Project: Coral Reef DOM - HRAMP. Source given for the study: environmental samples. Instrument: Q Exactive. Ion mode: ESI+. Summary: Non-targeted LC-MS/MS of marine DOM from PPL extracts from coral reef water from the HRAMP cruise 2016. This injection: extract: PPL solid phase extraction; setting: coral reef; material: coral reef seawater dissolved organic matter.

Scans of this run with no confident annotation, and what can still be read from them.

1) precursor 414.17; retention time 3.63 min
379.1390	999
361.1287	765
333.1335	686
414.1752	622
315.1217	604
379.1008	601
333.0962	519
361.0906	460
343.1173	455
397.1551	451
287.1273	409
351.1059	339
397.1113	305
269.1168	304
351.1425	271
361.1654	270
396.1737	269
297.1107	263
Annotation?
Unknown.

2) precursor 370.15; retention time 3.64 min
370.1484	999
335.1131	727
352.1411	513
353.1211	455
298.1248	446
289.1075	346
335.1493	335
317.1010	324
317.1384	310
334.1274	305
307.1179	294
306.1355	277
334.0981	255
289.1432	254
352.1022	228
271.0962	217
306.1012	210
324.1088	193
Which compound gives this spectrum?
Unknown.

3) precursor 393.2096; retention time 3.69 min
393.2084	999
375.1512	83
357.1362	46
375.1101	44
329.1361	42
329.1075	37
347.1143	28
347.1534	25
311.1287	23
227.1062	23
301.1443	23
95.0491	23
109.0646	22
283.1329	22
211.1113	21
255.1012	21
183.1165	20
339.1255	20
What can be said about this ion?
Low-mass fragments fit 109.0646 C7H9O+, 95.0491 C6H7O+.

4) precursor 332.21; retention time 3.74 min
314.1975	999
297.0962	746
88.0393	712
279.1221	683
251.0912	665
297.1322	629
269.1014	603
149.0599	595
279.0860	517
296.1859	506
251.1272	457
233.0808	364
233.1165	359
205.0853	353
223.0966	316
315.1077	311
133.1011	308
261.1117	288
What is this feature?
Probably not a sample metabolite as such: calcium adduct ion, CaC16H33N2ONa+.

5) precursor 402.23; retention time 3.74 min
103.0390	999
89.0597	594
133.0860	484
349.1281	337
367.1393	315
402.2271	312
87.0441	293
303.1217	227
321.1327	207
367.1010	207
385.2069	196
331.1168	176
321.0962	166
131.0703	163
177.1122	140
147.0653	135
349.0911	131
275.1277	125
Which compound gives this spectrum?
Low-mass fragments fit 147.0653 C6H11O4+, 133.0860 C6H13O3+, 131.0703 C6H11O3+, 103.0390 C4H7O3+, 89.0597 C4H9O2+, 87.0441 C4H7O2+. Commonly read as 133.0860 (polyethylene glycol unit), 89.0597 (polyethylene glycol unit), though other structures fit.

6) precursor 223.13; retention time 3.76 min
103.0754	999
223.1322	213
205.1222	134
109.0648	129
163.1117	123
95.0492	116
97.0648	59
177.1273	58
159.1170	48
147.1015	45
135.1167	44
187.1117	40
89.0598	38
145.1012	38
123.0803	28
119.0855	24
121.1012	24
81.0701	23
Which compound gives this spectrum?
Low-mass fragments fit 103.0754 C5H11O2+, 97.0648 C6H9O+.

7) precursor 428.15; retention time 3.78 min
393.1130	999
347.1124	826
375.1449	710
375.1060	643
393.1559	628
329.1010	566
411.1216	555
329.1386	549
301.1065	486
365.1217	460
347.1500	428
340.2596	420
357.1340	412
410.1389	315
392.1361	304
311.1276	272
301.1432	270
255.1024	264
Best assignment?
Unknown.

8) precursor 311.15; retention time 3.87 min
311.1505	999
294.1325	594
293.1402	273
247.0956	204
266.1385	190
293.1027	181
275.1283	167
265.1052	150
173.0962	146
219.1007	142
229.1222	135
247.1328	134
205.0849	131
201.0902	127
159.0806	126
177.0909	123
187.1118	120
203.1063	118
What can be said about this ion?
No confident match or formula.

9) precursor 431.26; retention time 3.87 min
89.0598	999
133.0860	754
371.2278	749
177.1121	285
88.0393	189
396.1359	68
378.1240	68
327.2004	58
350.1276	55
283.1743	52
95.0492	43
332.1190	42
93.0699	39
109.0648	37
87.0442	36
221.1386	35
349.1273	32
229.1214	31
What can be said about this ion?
Low-mass fragments fit 133.0860 C6H13O3+, 89.0598 C4H9O2+, 88.0393 C3H6NO2+. Commonly read as 133.0860 (polyethylene glycol unit), 89.0598 (polyethylene glycol unit), though other structures fit.

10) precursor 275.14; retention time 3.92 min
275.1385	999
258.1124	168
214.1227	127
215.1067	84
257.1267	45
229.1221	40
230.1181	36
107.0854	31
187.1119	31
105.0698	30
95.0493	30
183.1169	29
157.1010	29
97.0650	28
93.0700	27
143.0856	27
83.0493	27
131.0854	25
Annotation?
Low-mass fragments fit 157.1010 C12H13+, 143.0856 C11H11+, 131.0854 C10H11+, 107.0854 C8H11+, 105.0698 C8H9+, 97.0650 C6H9O+, 95.0493 C6H7O+, 93.0700 C7H9+, 83.0493 C5H7O+.

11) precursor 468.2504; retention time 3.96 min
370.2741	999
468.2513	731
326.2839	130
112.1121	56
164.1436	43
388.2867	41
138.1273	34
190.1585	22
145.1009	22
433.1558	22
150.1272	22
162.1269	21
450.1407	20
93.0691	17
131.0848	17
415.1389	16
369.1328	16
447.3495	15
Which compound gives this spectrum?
Low-mass fragments fit 112.1121 C7H14N+.

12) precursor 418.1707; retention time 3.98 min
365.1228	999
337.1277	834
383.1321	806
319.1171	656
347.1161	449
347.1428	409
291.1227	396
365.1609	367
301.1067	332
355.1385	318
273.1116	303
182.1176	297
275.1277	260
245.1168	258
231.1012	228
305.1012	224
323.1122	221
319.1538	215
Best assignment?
Unassigned.

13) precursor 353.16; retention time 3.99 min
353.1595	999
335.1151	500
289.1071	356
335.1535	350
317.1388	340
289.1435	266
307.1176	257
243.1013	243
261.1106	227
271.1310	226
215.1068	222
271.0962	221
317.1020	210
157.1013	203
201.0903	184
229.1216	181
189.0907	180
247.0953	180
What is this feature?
Low-mass fragments fit 157.1013 C12H13+.

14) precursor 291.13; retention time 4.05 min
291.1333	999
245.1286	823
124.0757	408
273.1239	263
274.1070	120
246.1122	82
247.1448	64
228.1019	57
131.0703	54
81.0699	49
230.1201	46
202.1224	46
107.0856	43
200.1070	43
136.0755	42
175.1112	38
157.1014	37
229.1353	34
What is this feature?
Low-mass fragments fit 136.0755 C8H10NO+, 131.0703 C6H11O3+, 124.0757 C7H10NO+, 107.0856 C8H11+, 81.0699 C6H9+.

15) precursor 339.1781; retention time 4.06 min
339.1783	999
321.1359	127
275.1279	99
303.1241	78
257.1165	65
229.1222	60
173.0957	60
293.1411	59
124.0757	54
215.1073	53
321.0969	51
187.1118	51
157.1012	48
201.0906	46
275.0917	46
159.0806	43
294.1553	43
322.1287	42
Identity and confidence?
Low-mass fragments fit 157.1012 C12H13+, 124.0757 C7H10NO+.
